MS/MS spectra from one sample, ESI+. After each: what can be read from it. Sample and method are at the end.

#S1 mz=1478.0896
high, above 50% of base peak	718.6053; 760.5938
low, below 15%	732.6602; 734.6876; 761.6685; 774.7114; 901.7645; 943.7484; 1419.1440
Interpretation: Tentative composition C82H156N2NaO14P2+. Another ion of the same compound would help confirm this. Some main peaks are unassigned, so the spectrum may be mixed. Eluted at 3441 s.

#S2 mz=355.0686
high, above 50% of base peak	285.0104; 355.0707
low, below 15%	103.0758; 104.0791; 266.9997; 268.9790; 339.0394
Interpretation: Likely siloxane background ion. (p = 0.95). Eluted at 3472 s.

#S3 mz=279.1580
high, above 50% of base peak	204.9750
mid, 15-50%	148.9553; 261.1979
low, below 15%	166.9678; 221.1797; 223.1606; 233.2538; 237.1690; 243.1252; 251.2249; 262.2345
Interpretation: The ion is C16H23O4+. A better scan would help confirm this. Some main peaks are unassigned, so the spectrum may be mixed. Eluted at 3469 s.

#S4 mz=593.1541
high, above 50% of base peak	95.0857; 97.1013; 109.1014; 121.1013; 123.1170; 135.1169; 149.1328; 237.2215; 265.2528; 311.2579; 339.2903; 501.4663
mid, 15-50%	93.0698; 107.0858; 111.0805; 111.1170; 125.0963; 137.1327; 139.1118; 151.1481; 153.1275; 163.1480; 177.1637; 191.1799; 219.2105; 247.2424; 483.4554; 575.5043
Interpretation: By mass alone: 163.1480 C12H19+, 153.1275 C10H17O+, 151.1481 C11H19+, 149.1328 C11H17+, 139.1118 C9H15O+, 137.1327 C10H17+, 135.1169 C10H15+, 125.0963 C8H13O+, 123.1170 C9H15+, 121.1013 C9H13+, 111.1170 C8H15+, 111.0805 C7H11O+, 109.1014 C8H13+, 107.0858 C8H11+, 97.1013 C7H13+, 95.0857 C7H11+, 93.0698 C7H9+. Eluted at 3465 s.

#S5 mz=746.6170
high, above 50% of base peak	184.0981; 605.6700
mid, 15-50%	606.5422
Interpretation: Tentative composition C41H85N3O6P+. Some main peaks are unassigned, so the spectrum may be mixed. Eluted at 3542 s.

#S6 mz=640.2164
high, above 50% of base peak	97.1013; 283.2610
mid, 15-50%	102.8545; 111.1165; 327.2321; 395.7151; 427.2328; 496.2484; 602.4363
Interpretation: By mass alone: 111.1165 C8H15+, 97.1013 C7H13+. Eluted at 3458 s.

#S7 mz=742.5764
high, above 50% of base peak	683.4991 [C37H73NaO7P+ loss of C3H9N]
mid, 15-50%	146.9821 [C2H5NaO4P+]; 184.0735; 537.5245 [C35H69O3+]; 742.5727 [C40H82NNaO7P+ precursor]
low, below 15%	339.2896; 353.3056 [C22H41O3+]; 365.3055 [C23H41O3+]; 559.5078; 601.5172
Interpretation: Tentative composition C40H82NNaO7P+. Class: Glycerophospholipids. (p = 0.71). Eluted at 3536 s.

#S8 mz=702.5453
high, above 50% of base peak	364.2643 [C25H34NO+]
mid, 15-50%	339.3058 [C25H39+]; 390.2685; 684.6002
low, below 15%	313.2730; 364.8726; 392.2932; 597.5923; 685.6162
Interpretation: Tentative composition C39H77NO7P+. (p = 0.82). Eluted at 3555 s.

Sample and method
Source: Mus musculus
Instrument: LTQ Orbitrap Velos Pro
This injection: time: 2 days; method: lipidomics LC-MS/MS positive mode, LTQ Orbitrap Velos Pro; material: lung
Study: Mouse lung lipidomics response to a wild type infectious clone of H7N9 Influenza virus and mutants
Tags: omics, lipidomics, H7N9
